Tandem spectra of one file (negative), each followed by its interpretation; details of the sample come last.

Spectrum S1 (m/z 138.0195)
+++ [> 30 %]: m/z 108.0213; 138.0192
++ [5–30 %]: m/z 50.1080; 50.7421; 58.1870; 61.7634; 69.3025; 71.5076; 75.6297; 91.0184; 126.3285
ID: The ion is C6H4NO3-. Retention 7.8 min. Energy setting: 35.

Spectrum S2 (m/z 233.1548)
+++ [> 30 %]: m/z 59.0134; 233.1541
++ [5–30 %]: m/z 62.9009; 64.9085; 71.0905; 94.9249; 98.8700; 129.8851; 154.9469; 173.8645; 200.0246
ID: Best ion formula, uncertain: C15H21O2-. Retention 7.9 min. Energy setting: 35.

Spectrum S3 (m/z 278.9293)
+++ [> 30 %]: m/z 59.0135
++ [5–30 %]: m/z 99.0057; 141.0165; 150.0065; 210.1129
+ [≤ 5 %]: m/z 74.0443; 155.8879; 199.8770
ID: Likely salt cluster ion: C4H6O8ClNaK-. The spectrum may be mixed. Retention 7.8 min. Energy setting: 35.

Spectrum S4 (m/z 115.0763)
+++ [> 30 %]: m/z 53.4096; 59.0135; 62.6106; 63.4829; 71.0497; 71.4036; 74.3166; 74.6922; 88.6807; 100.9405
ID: Peaks explained: 71.0497 C4H7O-, 59.0135 C2H3O2-. Best ion formula, uncertain: C6H11O2-. Some main peaks are unassigned, so the spectrum may be mixed. The spectrum may be mixed. Retention 7.9 min. Energy setting: 35.

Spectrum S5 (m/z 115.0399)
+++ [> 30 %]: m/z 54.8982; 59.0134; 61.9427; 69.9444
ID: The ion is C5H7O3-. This scan alone may not settle the call. Some main peaks are unassigned, so the spectrum may be mixed. The spectrum may be mixed. Retention 7.8 min. Energy setting: 35.

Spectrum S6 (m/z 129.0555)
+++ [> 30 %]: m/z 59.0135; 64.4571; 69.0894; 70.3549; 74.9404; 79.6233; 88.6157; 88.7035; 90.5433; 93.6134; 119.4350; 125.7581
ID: The ion is C6H9O3-. This scan alone may not settle the call. Some main peaks are unassigned, so the spectrum may be mixed. Retention 7.8 min. Energy setting: 35.

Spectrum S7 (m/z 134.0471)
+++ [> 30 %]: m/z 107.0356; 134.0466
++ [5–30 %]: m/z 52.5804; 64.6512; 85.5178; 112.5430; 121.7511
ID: The ion is C5H4N5-. This scan alone may not settle the call. Retention 7.8 min. Energy setting: 35.

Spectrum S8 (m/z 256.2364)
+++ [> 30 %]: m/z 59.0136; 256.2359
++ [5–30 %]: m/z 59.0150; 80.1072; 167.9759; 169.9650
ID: Likely formula C16H32O2 ([M-H]-, ion C16H31O2-). What was isolated is the M+1 isotope of that ion. Retention 7.9 min. Energy setting: 35.

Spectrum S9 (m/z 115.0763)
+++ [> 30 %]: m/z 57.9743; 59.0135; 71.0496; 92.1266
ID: Main product ions: 71.0496 C4H7O-, 59.0135 C2H3O2-. Best ion formula, uncertain: C6H11O2-. The spectrum may be mixed. Retention 7.8 min. Energy setting: 35.

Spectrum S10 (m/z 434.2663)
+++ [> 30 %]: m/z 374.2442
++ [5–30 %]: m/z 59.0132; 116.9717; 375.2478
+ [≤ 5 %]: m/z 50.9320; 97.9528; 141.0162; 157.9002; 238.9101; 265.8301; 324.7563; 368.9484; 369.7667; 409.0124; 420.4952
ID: Best ion formula, uncertain: C23H36N3O5-. The call may need more than this one scan. Retention 7.8 min. Energy setting: 35.
Candidates for C21H33N3O3 [M+CH3COO]-, with the chance of each: CC(C)(C)C(=O)Nc1cc(NC(=O)C(C)(C)C)cc(NC(=O)C(C)(C)C)c1 (0.31) | other (0.69)

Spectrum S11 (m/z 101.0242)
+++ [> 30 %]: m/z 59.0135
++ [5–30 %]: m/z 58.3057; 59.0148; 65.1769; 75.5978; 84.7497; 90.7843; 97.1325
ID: The ion is C4H5O3-. This scan alone may not settle the call. The spectrum may be mixed. Retention 7.9 min. Energy setting: 35.

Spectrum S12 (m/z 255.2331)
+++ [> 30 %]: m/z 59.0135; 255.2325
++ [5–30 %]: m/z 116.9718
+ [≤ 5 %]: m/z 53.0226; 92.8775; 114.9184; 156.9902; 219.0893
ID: Likely formula C16H32O2 ([M-H]-, ion C16H31O2-). Retention 7.9 min. Energy setting: 35.
Candidates for C16H32O2 [M-H]-, with the chance of each: Palmitic acid, CCCCCCCCCCCCCCCC(=O)O (0.35) | Tetradecyl acetate, CCCCCCCCCCCCCCOC(C)=O (0.11) | other (0.54)

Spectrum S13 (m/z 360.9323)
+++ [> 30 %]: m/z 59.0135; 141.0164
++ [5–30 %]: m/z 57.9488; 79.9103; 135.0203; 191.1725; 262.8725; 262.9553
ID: Ranked ion formulas (unconfirmed): C13H5BrF3O4- (score 0.92, explains 50%). Top candidate: [M-H]- of C13H6BrF3O4. The spectrum may be mixed. Retention 7.8 min. Energy setting: 35.

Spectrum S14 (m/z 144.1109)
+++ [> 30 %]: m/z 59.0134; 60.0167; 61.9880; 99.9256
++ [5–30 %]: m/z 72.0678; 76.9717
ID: Best ion formula, uncertain: C8H15O2-. What was isolated is the M+1 isotope of that ion. Retention 7.9 min. Energy setting: 35.

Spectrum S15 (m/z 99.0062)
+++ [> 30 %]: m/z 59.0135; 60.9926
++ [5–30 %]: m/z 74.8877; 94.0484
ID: Likely salt cluster ion: C2H4O3Na-. This scan alone may not settle the call. Retention 7.9 min. Energy setting: 35.

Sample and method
Organism or sample type: Vibrio cholerae
MS platform: Thermo Fusion Orbitrap
Method: hilic neg
Strain: N16961 background
Material: bacterial cells
Run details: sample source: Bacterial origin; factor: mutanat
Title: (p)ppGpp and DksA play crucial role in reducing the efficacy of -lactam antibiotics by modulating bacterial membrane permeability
